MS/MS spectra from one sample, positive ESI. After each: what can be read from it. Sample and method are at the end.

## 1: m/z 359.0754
- 149.022 ... 5 (C8H5O3+)
- 187.111 ... 6
- 193.048 ... 100 (C10H9O4+)
- 193.081 ... 5
- 194.052 ... 15
- 299.097 ... 4
- 307.693 ... 7
- 341.076 ... 10
- 359.074 ... 43 (C18H15O8+ (precursor))
Best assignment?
C18H15O8+; most likely C18H14O8 as [M+H]+. No structure assigned. This scan alone may not settle the call. Retention 4.1 min.
Chance of each structure for C18H14O8 [M+H]+: O=C(OCCOC(=O)c1ccc2c(c1)OCO2)c1ccc2c(c1)OCO2: 11% | O=C(O)c1ccccc1C(=O)OCCOC(=O)c1ccccc1C(=O)O: 9% | 4-[2-(4-carboxybenzoyl)oxyethoxycarbonyl]benzoic acid, O=C(O)c1ccc(C(=O)OCCOC(=O)c2ccc(C(=O)O)cc2)cc1: 8% | 3-[2-(3-carboxybenzoyl)oxyethoxycarbonyl]benzoic acid, O=C(O)c1cccc(C(=O)OCCOC(=O)c2cccc(C(=O)O)c2)c1: 4% | not listed: 68%

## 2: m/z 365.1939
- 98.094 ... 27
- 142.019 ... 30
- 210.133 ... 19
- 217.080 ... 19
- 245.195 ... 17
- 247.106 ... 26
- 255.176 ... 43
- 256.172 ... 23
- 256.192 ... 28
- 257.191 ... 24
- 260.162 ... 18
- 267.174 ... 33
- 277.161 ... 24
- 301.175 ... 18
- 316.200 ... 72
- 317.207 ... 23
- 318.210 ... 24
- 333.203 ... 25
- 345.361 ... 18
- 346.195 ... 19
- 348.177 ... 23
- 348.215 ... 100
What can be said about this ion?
Ion formula probably C20H29O6+. This scan alone may not settle the call. Some main peaks are unassigned, so the spectrum may be mixed. Retention 4.1 min.

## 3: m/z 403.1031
- 193.049 ... 100 (C10H9O4+)
- 193.127 ... 5
- 194.052 ... 7
- 237.077 ... 27 (C12H13O5+)
- 238.074 ... 4
- 313.073 ... 7 (C17H13O6+ (loss of C3H6O3))
- 341.065 ... 27 (C18H13O7+ (loss of C2H6O2))
- 359.074 ... 43 (C18H15O8+ (loss of C2H4O))
- 385.091 ... 40 (C20H17O8+ (loss of H2O))
- 386.094 ... 7
Which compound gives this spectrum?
[M+H]+ of C20H18O9; best candidate, uncertain: O=C(O)c1ccc(C(=O)OCCOC(=O)c2ccc(C(=O)OCCO)cc2)cc1. Class: Benzene and substituted derivatives. Retention 4.2 min.
Chance of each structure for C20H18O9 [M+H]+: O=C(O)c1ccc(C(=O)OCCOC(=O)c2ccc(C(=O)OCCO)cc2)cc1: 56% | O=C(O)c1ccc(C(=O)OCCOCCOC(=O)c2ccc(C(=O)O)cc2)cc1: 3% | not listed: 41%

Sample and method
Organism: Homo sapiens
Instrument: maXis
Study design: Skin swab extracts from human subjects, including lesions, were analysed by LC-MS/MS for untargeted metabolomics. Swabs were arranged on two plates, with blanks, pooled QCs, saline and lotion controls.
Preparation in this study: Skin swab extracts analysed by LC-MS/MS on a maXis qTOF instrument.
Material: skin swab extract
Project: skin swabs
Repository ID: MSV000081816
